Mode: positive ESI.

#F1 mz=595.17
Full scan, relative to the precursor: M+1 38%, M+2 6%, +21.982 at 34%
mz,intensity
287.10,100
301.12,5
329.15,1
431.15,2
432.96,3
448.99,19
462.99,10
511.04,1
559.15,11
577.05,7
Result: Ion formula probably C27H31O15+. This spectrum alone may not be enough to confirm it. RT 32.3 min. CE 35.

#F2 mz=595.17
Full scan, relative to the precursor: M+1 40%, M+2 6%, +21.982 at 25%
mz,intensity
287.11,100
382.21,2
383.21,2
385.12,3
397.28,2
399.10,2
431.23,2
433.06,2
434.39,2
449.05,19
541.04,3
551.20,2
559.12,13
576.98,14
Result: Ion formula probably C27H31O15+. This spectrum alone may not be enough to confirm it. Confidence 0.83. RT 32.7 min. CE 35.

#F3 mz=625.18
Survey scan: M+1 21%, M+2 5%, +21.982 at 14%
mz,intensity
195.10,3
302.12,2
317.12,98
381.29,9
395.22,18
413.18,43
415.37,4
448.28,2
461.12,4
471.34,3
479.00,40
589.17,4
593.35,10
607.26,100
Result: Ion formula probably C28H33O16+. This spectrum alone may not be enough to confirm it. RT 32.7 min. CE 35.

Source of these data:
Organisms in the study include: Glycyrrhiza glabra, Glycyrrhiza pallidiflora, Glycyrrhiza uralensis
Acquired on: LTQ-FT (Thermo Fisher Scientific)
Sample metadata: tissue: leaf; organism: Glycyrrhiza pallidiflora; isolate: KDRI2022_SE34_GP0001
Project: Comparison of leaf metabolits among Glycyrrhiza species
